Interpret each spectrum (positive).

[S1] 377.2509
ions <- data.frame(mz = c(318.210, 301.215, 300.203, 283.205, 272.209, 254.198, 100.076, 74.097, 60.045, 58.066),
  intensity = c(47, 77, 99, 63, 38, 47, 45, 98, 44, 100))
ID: The ion is C22H34NO4+. The selected precursor is its M+1 isotope peak. RT 232 s.

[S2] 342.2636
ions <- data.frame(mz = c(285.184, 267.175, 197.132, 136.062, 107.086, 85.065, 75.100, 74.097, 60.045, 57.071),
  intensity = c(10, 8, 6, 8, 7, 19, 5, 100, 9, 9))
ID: Tentative composition C19H36NO4+. RT 240 s.
Fragment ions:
- m/z 57.071 C4H9+
- m/z 85.065 C5H9O+
- m/z 107.086 C8H11+

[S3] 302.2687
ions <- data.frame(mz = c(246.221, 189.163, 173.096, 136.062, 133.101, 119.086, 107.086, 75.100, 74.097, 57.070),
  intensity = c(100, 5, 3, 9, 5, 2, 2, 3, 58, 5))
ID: Tentative composition C17H36NO3+. RT 239 s.

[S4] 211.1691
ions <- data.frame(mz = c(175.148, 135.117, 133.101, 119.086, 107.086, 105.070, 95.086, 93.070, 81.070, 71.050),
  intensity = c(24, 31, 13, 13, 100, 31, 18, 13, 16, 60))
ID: Ion C13H23O2+, likely [M+H]+ of C13H22O2; structure open. RT 238 s.
Ranked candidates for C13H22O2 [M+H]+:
- 9% CC(=O)CCC=C(C)CCC(=O)C(C)C (in silico)
- 7% C=C1CCC(O)C(C)(C)C1CCC(C)=O
- 4% 4-(4-hydroxy-2,6,6-trimethylcyclohexen-1-yl)butan-2-one, CC(=O)CCC1=C(C)CC(O)CC1(C)C
- 80% other
Fragment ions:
- m/z 71.050 C4H7O+ (C9H16O lost)
- m/z 81.070 C6H9+ (C7H14O2 lost)
- m/z 93.070 C7H9+ (C6H14O2 lost)
- m/z 95.086 C7H11+ (C6H12O2 lost)
- m/z 105.070 C8H9+ (C5H14O2 lost)
- m/z 107.086 C8H11+ (C5H12O2 lost)
- m/z 175.148 C13H19+ (2 H2O lost)

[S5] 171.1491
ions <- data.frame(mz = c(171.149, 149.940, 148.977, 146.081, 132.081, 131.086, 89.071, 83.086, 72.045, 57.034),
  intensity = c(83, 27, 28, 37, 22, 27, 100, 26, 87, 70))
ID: Ion C9H19N2O+, likely [M+H]+ of C9H18N2O; structure open. RT 242 s.
Fragment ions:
- m/z 57.034 C3H5O+ (C6H14N2 lost)
- m/z 72.045 C3H6NO+ (C6H13N lost)
- m/z 83.086 C6H11+ (C3H8N2O lost)
- m/z 89.071 C3H9N2O+ (C6H10 lost)
- m/z 171.149 C9H19N2O+ precursor

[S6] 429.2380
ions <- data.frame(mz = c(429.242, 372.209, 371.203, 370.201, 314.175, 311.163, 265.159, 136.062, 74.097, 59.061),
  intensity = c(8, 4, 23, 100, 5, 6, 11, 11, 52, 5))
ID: Low-mass fragments fit 74.097 C4H12N+. Tentative formulas, best first: C24H33N2O5+, score 0.46. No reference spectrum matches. RT 218 s.

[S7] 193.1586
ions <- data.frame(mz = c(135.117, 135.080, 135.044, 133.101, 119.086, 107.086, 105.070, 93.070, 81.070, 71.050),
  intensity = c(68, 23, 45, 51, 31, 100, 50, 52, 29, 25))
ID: Ion C13H21O+, likely [M+H]+ of C13H20O; structure open. RT 240 s.
Ranked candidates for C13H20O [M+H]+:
- 4% Ionone, CC(=O)C=CC1C(C)=CCCC1(C)C
- 4% 1-(3-methyl-6-prop-1-en-2-ylcyclohex-2-en-1-yl)propan-2-one, C=C(C)C1CCC(C)=CC1CC(C)=O
- 4% pseudoionone, CC(=O)C=CC=C(C)CCC=C(C)C
- 88% other
Fragment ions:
- m/z 71.050 C4H7O+ (C9H14 lost)
- m/z 81.070 C6H9+ (C7H12O lost)
- m/z 93.070 C7H9+ (C6H12O lost)
- m/z 105.070 C8H9+ (C5H12O lost)
- m/z 107.086 C8H11+ (C5H10O lost)
- m/z 119.086 C9H11+ (C4H10O lost)
- m/z 135.080 C9H11O+ (C4H10 lost)

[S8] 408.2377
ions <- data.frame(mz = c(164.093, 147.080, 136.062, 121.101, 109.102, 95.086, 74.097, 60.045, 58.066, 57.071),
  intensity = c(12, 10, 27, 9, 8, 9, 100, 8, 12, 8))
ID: Tentative composition C22H34NO6+. RT 232 s.
Fragment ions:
- m/z 57.071 C4H9+
- m/z 58.066 C3H8N+
- m/z 60.045 C2H6NO+
- m/z 74.097 C4H12N+
- m/z 95.086 C7H11+
- m/z 109.102 C8H13+
- m/z 147.080 C10H11O+

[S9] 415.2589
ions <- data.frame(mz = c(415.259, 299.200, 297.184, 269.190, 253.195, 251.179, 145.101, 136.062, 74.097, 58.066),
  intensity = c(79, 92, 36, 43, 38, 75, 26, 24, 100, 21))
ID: Tentative composition C24H35N2O4+. RT 234 s.
Fragment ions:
- m/z 58.066 C3H8N+
- m/z 74.097 C4H12N+
- m/z 251.179 C19H23+ (C5H12N2O4 lost)
- m/z 253.195 C19H25+ (C5H10N2O4 lost)
- m/z 269.190 C19H25O+ (C5H10N2O3 lost)
- m/z 299.200 C20H27O2+ (C4H8N2O2 lost)
- m/z 415.259 C24H35N2O4+ precursor

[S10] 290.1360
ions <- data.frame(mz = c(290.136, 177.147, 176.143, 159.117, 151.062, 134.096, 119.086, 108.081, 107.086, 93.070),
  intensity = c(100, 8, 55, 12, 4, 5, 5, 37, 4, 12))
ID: Low-mass fragments fit 151.062 C6H7N4O+, 134.096 C9H12N+, 119.086 C9H11+, 108.081 C7H10N+, 107.086 C8H11+, 93.070 C7H9+. Tentative formulas, best first: C14H21NNaO4+, score 0.09. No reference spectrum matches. RT 220 s.

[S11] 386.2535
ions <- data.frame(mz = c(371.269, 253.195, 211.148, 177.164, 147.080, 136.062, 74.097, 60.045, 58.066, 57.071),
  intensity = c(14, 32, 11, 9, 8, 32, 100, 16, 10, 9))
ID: Tentative composition C20H36NO6+. RT 223 s.
Fragment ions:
- m/z 57.071 C4H9+
- m/z 58.066 C3H8N+
- m/z 60.045 C2H6NO+
- m/z 74.097 C4H12N+
- m/z 147.080 C10H11O+
- m/z 177.164 C13H21+
- m/z 211.148 C16H19+ (C4H17NO6 lost)
- m/z 253.195 C19H25+ (CH11NO6 lost)

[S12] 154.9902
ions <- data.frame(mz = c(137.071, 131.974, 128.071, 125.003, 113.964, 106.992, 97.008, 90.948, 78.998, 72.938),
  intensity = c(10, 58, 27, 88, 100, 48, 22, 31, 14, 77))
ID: Likely iron adduct ion: FeC4H7N2O+. RT 221 s.

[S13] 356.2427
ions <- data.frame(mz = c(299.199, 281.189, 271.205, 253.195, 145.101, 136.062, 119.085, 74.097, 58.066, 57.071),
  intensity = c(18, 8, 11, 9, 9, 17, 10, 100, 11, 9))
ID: The ion is C19H34NO5+. A better scan would help confirm this. RT 231 s.
Fragment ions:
- m/z 57.071 C4H9+
- m/z 119.085 C9H11+

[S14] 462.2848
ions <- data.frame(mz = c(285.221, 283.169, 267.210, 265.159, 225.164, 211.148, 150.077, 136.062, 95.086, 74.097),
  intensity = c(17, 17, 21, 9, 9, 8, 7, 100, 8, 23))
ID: Tentative composition C26H40NO6+. A better scan would help confirm this. RT 219 s.

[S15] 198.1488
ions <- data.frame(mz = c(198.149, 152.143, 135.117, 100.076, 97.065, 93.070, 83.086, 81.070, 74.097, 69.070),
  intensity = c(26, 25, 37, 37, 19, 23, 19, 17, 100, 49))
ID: Tentative composition C11H20NO2+. RT 239 s.
Fragment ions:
- m/z 69.070 C5H9+ (C6H11NO2 lost)
- m/z 74.097 C4H12N+ (C7H8O2 lost)
- m/z 81.070 C6H9+ (C5H11NO2 lost)
- m/z 83.086 C6H11+ (C5H9NO2 lost)
- m/z 93.070 C7H9+ (C4H11NO2 lost)
- m/z 97.065 C6H9O+ (C5H11NO lost)
- m/z 100.076 C5H10NO+ (C6H10O lost)
- m/z 152.143 C10H18N+ (CH2O2 lost)
- m/z 198.149 C11H20NO2+ precursor

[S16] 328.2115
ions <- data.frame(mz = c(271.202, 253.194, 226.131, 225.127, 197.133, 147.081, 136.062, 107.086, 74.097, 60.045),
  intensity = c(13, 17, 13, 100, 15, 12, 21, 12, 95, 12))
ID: Tentative composition C17H30NO5+. RT 229 s.
Fragment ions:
- m/z 107.086 C8H11+
- m/z 147.081 C10H11O+ (C7H19NO4 lost)
- m/z 197.133 C15H17+ (C2H13NO5 lost)
- m/z 225.127 C16H17O+ (CH13NO4 lost)

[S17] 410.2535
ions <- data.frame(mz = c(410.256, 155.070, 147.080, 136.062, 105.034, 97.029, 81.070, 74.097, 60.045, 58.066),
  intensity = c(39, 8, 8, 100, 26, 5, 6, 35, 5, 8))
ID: The ion is C22H36NO6+. This ion alone may not settle the call. RT 238 s.

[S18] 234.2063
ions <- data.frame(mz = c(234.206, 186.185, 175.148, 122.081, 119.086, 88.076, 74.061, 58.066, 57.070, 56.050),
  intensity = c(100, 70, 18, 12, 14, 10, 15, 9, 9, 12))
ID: Tentative composition C12H28NO3+. RT 233 s.
Ranked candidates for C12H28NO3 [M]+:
- 10% CCCCCCCC[N+](O)(CCO)CCO (in silico)
- 90% other
Fragment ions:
- m/z 56.050 C3H6N+ (C9H22O3 lost)
- m/z 57.070 C4H9+ (C8H19NO3 lost)
- m/z 58.066 C3H8N+ (C9H20O3 lost)
- m/z 74.061 C3H8NO+ (C9H20O2 lost)
- m/z 88.076 C4H10NO+ (C8H18O2 lost)
- m/z 119.086 C9H11+ (C3H17NO3 lost)
- m/z 122.081 C4H12NO3+ (C8H16 lost)
- m/z 186.185 C11H24NO+ (CH4O2 lost)
- m/z 234.206 C12H28NO3+ precursor

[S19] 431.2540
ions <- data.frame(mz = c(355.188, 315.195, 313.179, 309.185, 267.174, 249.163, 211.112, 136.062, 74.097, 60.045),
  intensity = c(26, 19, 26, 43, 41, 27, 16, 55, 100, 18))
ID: Tentative composition C24H35N2O5+. RT 237 s.
Fragment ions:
- m/z 60.045 C2H6NO+
- m/z 74.097 C4H12N+
- m/z 211.112 C15H15O+
- m/z 249.163 C19H21+ (C5H14N2O5 lost)
- m/z 309.185 C21H25O2+ (C3H10N2O3 lost)
- m/z 315.195 C20H27O3+ (C4H8N2O2 lost)

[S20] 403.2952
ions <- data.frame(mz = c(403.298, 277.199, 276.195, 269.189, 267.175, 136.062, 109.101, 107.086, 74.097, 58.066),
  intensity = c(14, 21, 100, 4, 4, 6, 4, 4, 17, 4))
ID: Tentative composition C24H39N2O3+. This ion alone may not settle the call. RT 239 s.
Fragment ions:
- m/z 58.066 C3H8N+
- m/z 74.097 C4H12N+
- m/z 269.189 C19H25O+ (C5H14N2O2 lost)
- m/z 276.195 C17H26NO2+ (C7H13NO lost)
- m/z 403.298 C24H39N2O3+ precursor

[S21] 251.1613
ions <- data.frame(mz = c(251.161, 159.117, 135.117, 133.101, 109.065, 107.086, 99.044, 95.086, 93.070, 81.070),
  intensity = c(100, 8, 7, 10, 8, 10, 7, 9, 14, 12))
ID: Tentative composition C13H24NaO3+. This ion alone may not settle the call. RT 239 s.
Fragment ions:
- m/z 81.070 C6H9+ (C7H15NaO3 lost)
- m/z 93.070 C7H9+ (C6H15NaO3 lost)
- m/z 95.086 C7H11+ (C6H13NaO3 lost)
- m/z 99.044 C5H7O2+ (C8H17NaO lost)
- m/z 107.086 C8H11+ (C5H13NaO3 lost)
- m/z 109.065 C7H9O+ (C6H15NaO2 lost)
- m/z 251.161 C13H24NaO3+ precursor

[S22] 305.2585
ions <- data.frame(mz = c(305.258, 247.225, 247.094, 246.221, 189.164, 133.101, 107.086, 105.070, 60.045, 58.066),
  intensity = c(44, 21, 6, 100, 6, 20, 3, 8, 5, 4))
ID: Tentative composition C19H33N2O+. RT 238 s.
Fragment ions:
- m/z 58.066 C3H8N+
- m/z 60.045 C2H6NO+
- m/z 105.070 C8H9+
- m/z 189.164 C14H21+ (C5H12N2O lost)
- m/z 246.221 C17H28N+ (C2H5NO lost)
- m/z 305.258 C19H33N2O+ precursor

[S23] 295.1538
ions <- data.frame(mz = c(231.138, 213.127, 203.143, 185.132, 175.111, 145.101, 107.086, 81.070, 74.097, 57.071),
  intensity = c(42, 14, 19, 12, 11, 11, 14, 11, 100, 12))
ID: Ion C16H23O5+, likely [M+H]+ of C16H22O5; structure open. RT 242 s.
Fragment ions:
- m/z 57.071 C4H9+
- m/z 81.070 C6H9+
- m/z 107.086 C8H11+ (C8H12O5 lost)
- m/z 175.111 C12H15O+ (C4H8O4 lost)
- m/z 185.132 C14H17+ (C2H6O5 lost)
- m/z 203.143 C14H19O+ (C2H4O4 lost)
- m/z 213.127 C15H17O+ (CH6O4 lost)
- m/z 231.138 C15H19O2+ (CH2O2 + H2O lost)

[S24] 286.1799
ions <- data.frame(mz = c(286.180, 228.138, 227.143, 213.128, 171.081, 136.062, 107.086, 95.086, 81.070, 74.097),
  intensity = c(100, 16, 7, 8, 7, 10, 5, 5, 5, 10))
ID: Ion C18H24NO2+, likely [M+H]+ of C18H23NO2; structure open. RT 223 s.
Fragment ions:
- m/z 74.097 C4H12N+
- m/z 81.070 C6H9+
- m/z 95.086 C7H11+ (C11H13NO2 lost)
- m/z 107.086 C8H11+ (C10H13NO2 lost)
- m/z 171.081 C12H11O+ (C6H13NO lost)
- m/z 213.128 C15H17O+ (C3H7NO lost)
- m/z 227.143 C16H19O+ (C2H5NO lost)
- m/z 228.138 C15H18NO+ (C3H6O lost)
- m/z 286.180 C18H24NO2+ precursor

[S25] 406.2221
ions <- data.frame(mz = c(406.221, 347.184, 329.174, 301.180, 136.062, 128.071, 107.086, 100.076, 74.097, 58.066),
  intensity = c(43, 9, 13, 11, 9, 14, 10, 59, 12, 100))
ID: Tentative composition C22H32NO6+. A better scan would help confirm this. RT 227 s.
Fragment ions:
- m/z 58.066 C3H8N+
- m/z 74.097 C4H12N+
- m/z 100.076 C5H10NO+
- m/z 107.086 C8H11+
- m/z 128.071 C6H10NO2+
- m/z 301.180 C19H25O3+ (C3H7NO3 lost)
- m/z 329.174 C20H25O4+ (C2H7NO2 lost)
- m/z 406.221 C22H32NO6+ precursor

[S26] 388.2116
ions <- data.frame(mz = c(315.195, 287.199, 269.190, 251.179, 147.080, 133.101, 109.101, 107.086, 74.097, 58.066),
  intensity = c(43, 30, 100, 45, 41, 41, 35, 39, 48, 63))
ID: Tentative composition C22H30NO5+. RT 237 s.
Fragment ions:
- m/z 58.066 C3H8N+
- m/z 74.097 C4H12N+
- m/z 107.086 C8H11+
- m/z 109.101 C8H13+
- m/z 147.080 C10H11O+
- m/z 251.179 C19H23+ (C3H7NO5 lost)
- m/z 269.190 C19H25O+ (C3H5NO4 lost)

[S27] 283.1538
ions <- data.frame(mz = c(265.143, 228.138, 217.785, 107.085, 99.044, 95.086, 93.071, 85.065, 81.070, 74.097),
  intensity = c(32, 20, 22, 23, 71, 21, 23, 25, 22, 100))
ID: Ion C15H23O5+, likely [M+H]+ of C15H22O5; structure open. RT 236 s.
Ranked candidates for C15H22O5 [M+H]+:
- 24% artemisinin, CC1CCC2C(C)C(=O)OC3OC4(C)CCC1C32OO4
- 76% other
Fragment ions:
- m/z 81.070 C6H9+
- m/z 85.065 C5H9O+ (C10H14O4 lost)
- m/z 93.071 C7H9+ (C8H14O5 lost)
- m/z 95.086 C7H11+ (C8H12O5 lost)
- m/z 99.044 C5H7O2+ (C10H16O3 lost)
- m/z 107.085 C8H11+ (C7H12O5 lost)

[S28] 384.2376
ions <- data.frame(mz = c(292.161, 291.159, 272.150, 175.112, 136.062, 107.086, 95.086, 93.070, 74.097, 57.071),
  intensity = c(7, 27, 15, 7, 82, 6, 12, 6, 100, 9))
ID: Tentative composition C20H34NO6+. RT 229 s.
Fragment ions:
- m/z 57.071 C4H9+
- m/z 93.070 C7H9+
- m/z 95.086 C7H11+
- m/z 107.086 C8H11+
- m/z 175.112 C12H15O+
- m/z 272.150 C13H22NO5+ (C7H12O lost)
- m/z 291.159 C17H23O4+ (C3H11NO2 lost)

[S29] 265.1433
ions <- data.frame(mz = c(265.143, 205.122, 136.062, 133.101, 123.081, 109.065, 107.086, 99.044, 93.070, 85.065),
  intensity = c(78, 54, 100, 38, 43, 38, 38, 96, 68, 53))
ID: The ion is C15H21O4+. RT 235 s.
Fragment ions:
- m/z 85.065 C5H9O+ (C10H12O3 lost)
- m/z 93.070 C7H9+ (C8H12O4 lost)
- m/z 99.044 C5H7O2+ (C10H14O2 lost)
- m/z 107.086 C8H11+ (C7H10O4 lost)
- m/z 109.065 C7H9O+ (C8H12O3 lost)
- m/z 123.081 C8H11O+ (C7H10O3 lost)
- m/z 205.122 C13H17O2+ (C2H4O2 lost)
- m/z 265.143 C15H21O4+ precursor

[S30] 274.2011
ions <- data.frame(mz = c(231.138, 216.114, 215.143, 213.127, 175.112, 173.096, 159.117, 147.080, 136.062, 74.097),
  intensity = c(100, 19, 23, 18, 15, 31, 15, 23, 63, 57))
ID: Tentative composition C14H28NO4+. A better scan would help confirm this. RT 221 s.

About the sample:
Source given for the study: environmental samples
Mass spectrometer: Q Exactive HF
Preparation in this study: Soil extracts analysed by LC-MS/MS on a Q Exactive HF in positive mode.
Material: forest soil
Setting: forest
Method: positive mode LC-MS/MS, Q Exactive HF
Dataset: Tuebingen Forest Soil Meta-Metabolome
